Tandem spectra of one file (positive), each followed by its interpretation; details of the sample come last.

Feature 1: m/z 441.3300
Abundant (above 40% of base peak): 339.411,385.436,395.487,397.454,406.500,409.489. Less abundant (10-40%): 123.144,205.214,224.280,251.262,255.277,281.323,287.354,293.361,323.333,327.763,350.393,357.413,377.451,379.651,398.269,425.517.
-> Ion formula probably C24H45N2O5+. This ion alone may not settle the call. Much of the strong signal is not assigned to this ion. Eluted at 933 s.

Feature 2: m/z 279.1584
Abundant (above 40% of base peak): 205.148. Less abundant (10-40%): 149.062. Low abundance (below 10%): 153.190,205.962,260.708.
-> Ion formula C16H23O4+; adduct and structure open. A better scan would help confirm this. Much of the strong signal is not assigned to this ion. Eluted at 935 s.

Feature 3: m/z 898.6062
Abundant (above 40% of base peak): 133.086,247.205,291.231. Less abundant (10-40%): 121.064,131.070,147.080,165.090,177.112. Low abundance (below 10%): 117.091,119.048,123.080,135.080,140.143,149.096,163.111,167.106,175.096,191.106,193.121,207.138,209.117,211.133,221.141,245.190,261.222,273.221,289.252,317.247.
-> [M+NH4]+ of C45H84O16; a weak lead is CCCCCCCCCc1ccc(OCCOCCOCCOCCOCCOCCOCCOCCOCCOCCOCCOCCOCCOCCOCCO)cc1 or something close to it. (p = 0.52). Eluted at 936 s.
Possible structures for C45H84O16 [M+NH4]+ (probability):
  CCCCCCCCCc1ccc(OCCOCCOCCOCCOCCOCCOCCOCCOCCOCCOCCOCCOCCOCCOCCO)cc1 0.25
  CCCCCC(C)(CC)c1ccc(OCCOCCOCCOCCOCCOCCOCCOCCOCCOCCOCCOCCOCCOCCOCCO)cc1 0.04
  not listed 0.71
Peak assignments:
  117.091: C6H13O2+
  121.064: C8H9O+
  131.070: C6H11O3+
  133.086: C6H13O3+
  147.080: C10H11O+
  149.096: C10H13O+
  163.111: C11H15O+
  165.090: C10H13O2+
  175.096: C8H15O4+
  177.112: C8H17O4+
  191.106: C12H15O2+
  193.121: C12H17O2+
  209.117: C12H17O3+
  247.205: C17H27O+
  273.221: C19H29O+
  291.231: C19H31O2+

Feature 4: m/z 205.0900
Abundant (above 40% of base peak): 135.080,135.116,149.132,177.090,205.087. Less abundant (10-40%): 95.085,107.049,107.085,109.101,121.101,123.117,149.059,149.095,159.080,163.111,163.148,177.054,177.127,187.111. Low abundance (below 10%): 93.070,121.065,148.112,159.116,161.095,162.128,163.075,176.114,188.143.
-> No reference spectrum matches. Formula: undetermined. Small ions: 123.117 C9H15+, 109.101 C8H13+, 95.085 C7H11+. Eluted at 937 s.

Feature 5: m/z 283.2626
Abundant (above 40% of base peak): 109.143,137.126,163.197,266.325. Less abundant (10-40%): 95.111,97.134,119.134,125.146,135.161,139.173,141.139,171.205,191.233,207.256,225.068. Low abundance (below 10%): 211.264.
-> Ion formula probably C18H35O2+. Much of the strong signal is not assigned to this ion. Eluted at 940 s.

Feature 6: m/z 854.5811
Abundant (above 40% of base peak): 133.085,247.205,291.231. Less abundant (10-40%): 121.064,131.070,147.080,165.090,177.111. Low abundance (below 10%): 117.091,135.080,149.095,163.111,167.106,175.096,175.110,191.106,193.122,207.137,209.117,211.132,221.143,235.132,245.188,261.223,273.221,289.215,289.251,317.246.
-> [M+NH4]+ of C43H80O15; a weak lead is CCCCCCCCCc1ccc(OCCOCCOCCOCCOCCOCCOCCOCCOCCOCCOCCOCCOCCOCCO)cc1 or something close to it. Likely class: Phenol ethers. (p = 0.52). Eluted at 944 s.
Possible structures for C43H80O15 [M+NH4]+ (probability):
  CCCCCCCCCc1ccc(OCCOCCOCCOCCOCCOCCOCCOCCOCCOCCOCCOCCOCCOCCO)cc1 0.23
  CCC(C)CCC(CC)c1ccc(OCCOCCOCCOCCOCCOCCOCCOCCOCCOCCOCCOCCOCCOCCO)cc1 0.04
  CCCCCCC(C)(C)c1ccc(OCCOCCOCCOCCOCCOCCOCCOCCOCCOCCOCCOCCOCCOCCO)cc1 0.03
  not listed 0.70
Peak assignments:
  117.091: C6H13O2+
  121.064: C8H9O+
  131.070: C6H11O3+
  133.085: C6H13O3+
  147.080: C10H11O+
  149.095: C10H13O+
  163.111: C11H15O+
  165.090: C10H13O2+
  175.096: C8H15O4+
  177.111: C8H17O4+
  191.106: C12H15O2+
  209.117: C12H17O3+
  247.205: C17H27O+
  273.221: C19H29O+
  291.231: C19H31O2+

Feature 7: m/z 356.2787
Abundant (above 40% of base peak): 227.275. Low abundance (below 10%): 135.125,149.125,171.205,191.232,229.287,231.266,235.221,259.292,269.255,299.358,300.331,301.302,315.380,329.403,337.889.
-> Ion formula probably C20H38NO4+. A better scan would help confirm this. Eluted at 945 s.

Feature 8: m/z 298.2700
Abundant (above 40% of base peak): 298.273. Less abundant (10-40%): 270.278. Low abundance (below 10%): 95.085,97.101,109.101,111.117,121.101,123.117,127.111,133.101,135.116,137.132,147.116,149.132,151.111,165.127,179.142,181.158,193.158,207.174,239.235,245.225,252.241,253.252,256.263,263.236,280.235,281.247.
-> Ion formula probably C18H36NO2+. (p = 0.79). Eluted at 945 s.
Peak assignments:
  95.085: C7H11+
  97.101: C7H13+
  109.101: C8H13+ loss of C10H23NO2
  111.117: C8H15+ loss of C10H21NO2
  121.101: C9H13+ loss of C9H23NO2
  123.117: C9H15+ loss of C9H21NO2
  127.111: C8H15O+ loss of C10H21NO
  133.101: C10H13+ loss of C8H23NO2
  137.132: C10H17+ loss of C8H19NO2
  181.158: C12H21O+ loss of C6H15NO
  245.225: C18H29+ loss of 2 H2O + NH3
  253.252: C17H33O+ loss of CH3NO
  256.263: C16H34NO+ loss of C2H2O
  263.236: C18H31O+ loss of H2O + NH3
  270.278: C17H36NO+ loss of CO
  281.247: C18H33O2+ loss of NH3
  298.273: C18H36NO2+ (precursor)

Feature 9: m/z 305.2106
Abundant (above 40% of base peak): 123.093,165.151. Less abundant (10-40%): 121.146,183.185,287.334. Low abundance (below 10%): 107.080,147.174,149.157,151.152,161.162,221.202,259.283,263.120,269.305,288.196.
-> Ion formula C19H29O3+; adduct and structure open. A better scan would help confirm this. Much of the strong signal is not assigned to this ion. Eluted at 948 s.

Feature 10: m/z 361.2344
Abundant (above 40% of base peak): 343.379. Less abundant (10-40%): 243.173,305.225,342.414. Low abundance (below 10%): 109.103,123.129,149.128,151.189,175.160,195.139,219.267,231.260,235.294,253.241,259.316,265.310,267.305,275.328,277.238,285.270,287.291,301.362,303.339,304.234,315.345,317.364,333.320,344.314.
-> Ion formula probably C20H34NaO4+. This ion alone may not settle the call. Eluted at 951 s.

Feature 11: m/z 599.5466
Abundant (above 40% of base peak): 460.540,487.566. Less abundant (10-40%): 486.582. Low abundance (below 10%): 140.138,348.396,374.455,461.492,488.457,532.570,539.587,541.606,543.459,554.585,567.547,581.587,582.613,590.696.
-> Ion formula C35H67N8+; adduct and structure open. A better scan would help confirm this. Much of the strong signal is not assigned to this ion. Eluted at 953 s.

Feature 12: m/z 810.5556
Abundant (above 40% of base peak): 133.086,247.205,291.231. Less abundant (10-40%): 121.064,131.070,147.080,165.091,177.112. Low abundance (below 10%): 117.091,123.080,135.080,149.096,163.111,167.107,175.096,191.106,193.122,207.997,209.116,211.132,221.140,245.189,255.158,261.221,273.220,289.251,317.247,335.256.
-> [M+NH4]+ of C41H76O14; a weak lead is CCCCCCCCCc1ccc(OCCOCCOCCOCCOCCOCCOCCOCCOCCOCCOCCOCCOCCO)cc1 or something close to it. Likely class: Phenol ethers. (p = 0.53). Eluted at 959 s.
Possible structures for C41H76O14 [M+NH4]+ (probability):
  CCCCCCCCCc1ccc(OCCOCCOCCOCCOCCOCCOCCOCCOCCOCCOCCOCCOCCO)cc1 0.38
  CCC(C)CCC(CC)c1ccc(OCCOCCOCCOCCOCCOCCOCCOCCOCCOCCOCCOCCOCCO)cc1 0.06
  CCCCCCC(C)(C)c1ccc(OCCOCCOCCOCCOCCOCCOCCOCCOCCOCCOCCOCCOCCO)cc1 0.05
  CCCCCC(C)(CC)c1ccc(OCCOCCOCCOCCOCCOCCOCCOCCOCCOCCOCCOCCOCCO)cc1 0.04
  not listed 0.47
Peak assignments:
  121.064: C8H9O+
  131.070: C6H11O3+
  133.086: C6H13O3+
  147.080: C10H11O+
  149.096: C10H13O+
  163.111: C11H15O+
  165.091: C10H13O2+
  175.096: C8H15O4+
  177.112: C8H17O4+
  191.106: C12H15O2+
  193.122: C12H17O2+
  209.116: C12H17O3+
  247.205: C17H27O+
  273.220: C19H29O+
  289.251: C20H33O+
  291.231: C19H31O2+

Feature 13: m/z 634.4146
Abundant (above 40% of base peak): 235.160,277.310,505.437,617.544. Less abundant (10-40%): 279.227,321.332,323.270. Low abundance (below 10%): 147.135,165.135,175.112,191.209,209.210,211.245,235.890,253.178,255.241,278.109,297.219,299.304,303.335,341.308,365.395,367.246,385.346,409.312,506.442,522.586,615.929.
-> Ion formula C32H60NO11+; adduct and structure open. A better scan would help confirm this. Much of the strong signal is not assigned to this ion. Eluted at 960 s.

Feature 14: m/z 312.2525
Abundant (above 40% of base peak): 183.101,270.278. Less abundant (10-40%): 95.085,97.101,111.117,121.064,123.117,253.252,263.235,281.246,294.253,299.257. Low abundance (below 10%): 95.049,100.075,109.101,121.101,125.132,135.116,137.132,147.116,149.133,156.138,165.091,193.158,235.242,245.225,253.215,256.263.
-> Ion formula probably C18H34NO3+. A better scan would help confirm this. Eluted at 961 s.

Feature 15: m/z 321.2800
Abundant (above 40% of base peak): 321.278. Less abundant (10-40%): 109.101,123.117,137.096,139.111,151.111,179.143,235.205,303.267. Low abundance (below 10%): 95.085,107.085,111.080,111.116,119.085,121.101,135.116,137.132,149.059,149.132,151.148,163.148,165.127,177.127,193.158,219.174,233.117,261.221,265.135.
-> Ion C21H37O2+, likely [M+H]+ of C21H36O2; structure open. (p = 0.76). Eluted at 961 s.
Peak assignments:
  95.085: C7H11+
  107.085: C8H11+
  109.101: C8H13+
  111.080: C7H11O+
  111.116: C8H15+
  119.085: C9H11+
  121.101: C9H13+
  123.117: C9H15+ loss of C12H22O2
  135.116: C10H15+ loss of C11H22O2
  137.096: C9H13O+ loss of C12H24O
  137.132: C10H17+ loss of C11H20O2
  139.111: C9H15O+ loss of C12H22O
  149.132: C11H17+ loss of C10H20O2
  151.111: C10H15O+ loss of C11H22O
  151.148: C11H19+ loss of C10H18O2
  163.148: C12H19+ loss of C9H18O2
  165.127: C11H17O+ loss of C10H20O
  177.127: C12H17O+ loss of C9H20O
  179.143: C12H19O+ loss of C9H18O
  193.158: C13H21O+ loss of C8H16O
  219.174: C15H23O+ loss of C6H14O
  235.205: C16H27O+ loss of C5H10O
  261.221: C18H29O+ loss of C3H8O
  303.267: C21H35O+ loss of H2O
  321.278: C21H37O2+ (precursor)

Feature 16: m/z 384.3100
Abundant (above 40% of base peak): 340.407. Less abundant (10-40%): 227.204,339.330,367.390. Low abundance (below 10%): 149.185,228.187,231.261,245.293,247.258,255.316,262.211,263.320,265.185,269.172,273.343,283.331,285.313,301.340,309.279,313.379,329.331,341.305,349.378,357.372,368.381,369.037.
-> Ion formula probably C22H42NO4+. A better scan would help confirm this. Much of the strong signal is not assigned to this ion. Eluted at 966 s.

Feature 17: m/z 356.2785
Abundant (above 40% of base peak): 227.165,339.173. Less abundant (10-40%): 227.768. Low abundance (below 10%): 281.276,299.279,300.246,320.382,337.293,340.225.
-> Ion formula probably C20H38NO4+. (p = 0.74). Eluted at 968 s.
Peak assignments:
  227.165: C13H23O3+ loss of C7H15NO

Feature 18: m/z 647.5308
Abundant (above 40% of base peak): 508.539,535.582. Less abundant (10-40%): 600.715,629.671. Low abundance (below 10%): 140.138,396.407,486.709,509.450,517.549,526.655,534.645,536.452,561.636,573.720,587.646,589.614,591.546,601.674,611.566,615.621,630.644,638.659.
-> Reads as inorganic or metal-containing ion. A better scan would help confirm this. (p = 0.78). Eluted at 968 s.

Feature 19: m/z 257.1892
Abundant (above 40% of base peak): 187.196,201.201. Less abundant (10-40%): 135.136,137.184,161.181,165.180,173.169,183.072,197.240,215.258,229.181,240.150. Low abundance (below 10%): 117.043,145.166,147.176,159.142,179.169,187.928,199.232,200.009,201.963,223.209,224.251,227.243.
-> Ion formula C18H25O+; adduct and structure open. A better scan would help confirm this. Much of the strong signal is not assigned to this ion. Eluted at 971 s.

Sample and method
Organism: Homo sapiens
MS platform: LTQ Orbitrap Velos
Time: 24 h
Material: primary human airway epithelial cells
Treatment: icMERS-CoV infection
Method: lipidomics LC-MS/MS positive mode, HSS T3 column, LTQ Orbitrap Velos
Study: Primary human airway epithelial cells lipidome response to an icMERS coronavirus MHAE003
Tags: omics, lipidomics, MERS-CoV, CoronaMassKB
